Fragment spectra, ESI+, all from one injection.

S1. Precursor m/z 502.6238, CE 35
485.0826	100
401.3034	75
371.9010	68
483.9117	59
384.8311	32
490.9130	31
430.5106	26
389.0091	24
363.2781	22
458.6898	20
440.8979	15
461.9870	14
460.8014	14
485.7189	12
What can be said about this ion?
Likely inorganic or metal-containing ion. RT = 11.6 min

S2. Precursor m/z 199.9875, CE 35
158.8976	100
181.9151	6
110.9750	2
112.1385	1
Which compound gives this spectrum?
Likely inorganic or metal-containing ion. RT = 11.9 min

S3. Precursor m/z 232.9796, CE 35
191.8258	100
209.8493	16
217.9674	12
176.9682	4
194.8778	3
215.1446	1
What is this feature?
Likely inorganic or metal-containing ion. A better scan would help confirm this. RT = 11.9 min

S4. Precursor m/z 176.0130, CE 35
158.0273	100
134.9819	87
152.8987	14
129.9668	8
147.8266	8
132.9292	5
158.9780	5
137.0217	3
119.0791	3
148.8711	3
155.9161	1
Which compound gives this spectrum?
Likely inorganic or metal-containing ion. RT = 11.6 min

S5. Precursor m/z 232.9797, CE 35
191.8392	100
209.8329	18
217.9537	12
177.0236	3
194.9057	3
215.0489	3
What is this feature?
Likely inorganic or metal-containing ion. RT = 12.7 min

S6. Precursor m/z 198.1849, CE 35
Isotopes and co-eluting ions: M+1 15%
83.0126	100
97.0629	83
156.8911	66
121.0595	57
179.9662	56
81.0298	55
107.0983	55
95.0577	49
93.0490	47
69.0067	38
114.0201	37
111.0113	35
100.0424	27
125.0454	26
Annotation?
Best ion formula, uncertain: C12H24NO+. Some main peaks are unassigned, so the spectrum may be mixed. RT = 11.7 min

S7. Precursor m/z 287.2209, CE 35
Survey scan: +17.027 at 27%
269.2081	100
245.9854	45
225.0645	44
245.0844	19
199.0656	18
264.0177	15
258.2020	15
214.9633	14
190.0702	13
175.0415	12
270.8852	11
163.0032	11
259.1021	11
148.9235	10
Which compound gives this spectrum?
Best ion formula, uncertain: C16H31O4+. Some main peaks are unassigned, so the spectrum may be mixed. RT = 12.1 min

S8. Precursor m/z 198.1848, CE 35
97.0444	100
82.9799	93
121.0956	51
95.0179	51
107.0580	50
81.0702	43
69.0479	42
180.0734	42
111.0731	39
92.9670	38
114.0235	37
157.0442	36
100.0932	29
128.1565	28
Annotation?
Best ion formula, uncertain: C12H24NO+. Some main peaks are unassigned, so the spectrum may be mixed. The spectrum may be mixed. RT = 12.9 min

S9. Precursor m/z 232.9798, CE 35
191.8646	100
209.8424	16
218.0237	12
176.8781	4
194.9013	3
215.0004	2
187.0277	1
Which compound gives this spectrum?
Likely inorganic or metal-containing ion. A better scan would help confirm this. RT = 13.1 min

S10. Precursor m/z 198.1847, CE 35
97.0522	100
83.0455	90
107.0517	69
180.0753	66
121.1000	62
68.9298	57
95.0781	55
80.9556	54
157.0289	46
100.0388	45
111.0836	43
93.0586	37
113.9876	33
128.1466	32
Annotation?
Best ion formula, uncertain: C12H24NO+. Some main peaks are unassigned, so the spectrum may be mixed. RT = 13.0 min

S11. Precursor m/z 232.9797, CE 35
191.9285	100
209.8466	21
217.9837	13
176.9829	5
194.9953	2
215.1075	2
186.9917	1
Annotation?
Likely inorganic or metal-containing ion. RT = 11.9 min

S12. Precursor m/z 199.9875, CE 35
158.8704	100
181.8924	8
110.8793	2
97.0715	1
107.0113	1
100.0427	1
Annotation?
Likely inorganic or metal-containing ion. RT = 12.4 min

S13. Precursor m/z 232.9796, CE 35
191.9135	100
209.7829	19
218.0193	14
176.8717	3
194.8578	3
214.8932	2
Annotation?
Likely inorganic or metal-containing ion. RT = 12.8 min

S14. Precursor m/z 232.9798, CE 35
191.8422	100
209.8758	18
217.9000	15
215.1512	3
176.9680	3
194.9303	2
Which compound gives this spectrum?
Likely inorganic or metal-containing ion. RT = 12.4 min

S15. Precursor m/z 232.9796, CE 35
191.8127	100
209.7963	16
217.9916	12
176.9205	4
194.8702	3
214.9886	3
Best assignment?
Likely inorganic or metal-containing ion. The spectrum may be mixed. RT = 11.5 min

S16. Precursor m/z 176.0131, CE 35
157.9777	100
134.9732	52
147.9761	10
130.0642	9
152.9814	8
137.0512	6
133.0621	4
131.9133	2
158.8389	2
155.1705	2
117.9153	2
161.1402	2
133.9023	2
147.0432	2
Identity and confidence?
Likely inorganic or metal-containing ion. RT = 12.5 min

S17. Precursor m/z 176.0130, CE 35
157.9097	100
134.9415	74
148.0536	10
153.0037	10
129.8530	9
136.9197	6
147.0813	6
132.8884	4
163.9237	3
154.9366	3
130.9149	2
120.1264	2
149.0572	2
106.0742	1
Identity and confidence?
Likely inorganic or metal-containing ion. The spectrum may be mixed. RT = 12.1 min

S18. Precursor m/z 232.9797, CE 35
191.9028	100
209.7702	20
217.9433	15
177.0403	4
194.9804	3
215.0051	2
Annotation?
Likely inorganic or metal-containing ion. A better scan would help confirm this. RT = 12.3 min

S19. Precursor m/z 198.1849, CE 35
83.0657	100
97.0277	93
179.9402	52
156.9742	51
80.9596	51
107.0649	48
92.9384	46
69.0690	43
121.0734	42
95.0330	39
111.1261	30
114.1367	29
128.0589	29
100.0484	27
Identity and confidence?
Best ion formula, uncertain: C12H24NO+. Some main peaks are unassigned, so the spectrum may be mixed. RT = 12.6 min

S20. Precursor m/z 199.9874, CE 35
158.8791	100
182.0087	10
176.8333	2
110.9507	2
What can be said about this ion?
Likely inorganic or metal-containing ion. RT = 11.5 min

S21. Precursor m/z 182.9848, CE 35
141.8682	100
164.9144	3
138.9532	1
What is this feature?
Likely inorganic or metal-containing ion. A better scan would help confirm this. The spectrum may be mixed. RT = 12.3 min

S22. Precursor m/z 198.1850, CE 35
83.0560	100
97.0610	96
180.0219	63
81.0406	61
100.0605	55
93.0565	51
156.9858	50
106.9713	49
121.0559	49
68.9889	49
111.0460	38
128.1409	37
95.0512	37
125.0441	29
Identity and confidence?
Best ion formula, uncertain: C12H24NO+. Some main peaks are unassigned, so the spectrum may be mixed. RT = 12.5 min

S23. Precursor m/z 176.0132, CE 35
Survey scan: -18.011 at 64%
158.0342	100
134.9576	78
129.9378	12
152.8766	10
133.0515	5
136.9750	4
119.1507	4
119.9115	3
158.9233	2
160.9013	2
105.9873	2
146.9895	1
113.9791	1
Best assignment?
Likely inorganic or metal-containing ion. RT = 12.0 min

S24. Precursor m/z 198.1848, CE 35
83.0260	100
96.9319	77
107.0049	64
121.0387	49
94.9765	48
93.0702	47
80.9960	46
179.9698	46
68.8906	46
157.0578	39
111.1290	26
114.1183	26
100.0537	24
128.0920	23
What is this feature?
Best ion formula, uncertain: C12H24NO+. Some main peaks are unassigned, so the spectrum may be mixed. The spectrum may be mixed. RT = 13.4 min

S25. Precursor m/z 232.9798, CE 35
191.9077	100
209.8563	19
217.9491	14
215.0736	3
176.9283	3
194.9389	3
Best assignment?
Likely inorganic or metal-containing ion. RT = 13.2 min

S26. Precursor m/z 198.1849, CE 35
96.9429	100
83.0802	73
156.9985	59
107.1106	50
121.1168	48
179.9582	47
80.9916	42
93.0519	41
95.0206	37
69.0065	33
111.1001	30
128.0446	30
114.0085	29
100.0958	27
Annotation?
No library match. Formula: undetermined. The spectrum may be mixed. RT = 12.1 min

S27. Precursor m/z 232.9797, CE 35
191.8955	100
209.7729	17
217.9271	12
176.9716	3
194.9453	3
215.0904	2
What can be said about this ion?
Likely inorganic or metal-containing ion. RT = 13.6 min

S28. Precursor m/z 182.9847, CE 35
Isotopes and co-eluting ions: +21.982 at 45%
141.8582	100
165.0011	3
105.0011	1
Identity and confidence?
Likely inorganic or metal-containing ion. RT = 12.2 min

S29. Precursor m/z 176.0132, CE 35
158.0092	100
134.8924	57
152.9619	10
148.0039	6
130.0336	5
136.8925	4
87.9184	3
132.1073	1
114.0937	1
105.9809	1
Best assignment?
Likely inorganic or metal-containing ion. A better scan would help confirm this. RT = 12.6 min

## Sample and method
Instrument: LTQ-FT (Thermo Fisher Scientific)
Run details: blank or medium control
Project: LC-MS analysis of parsley
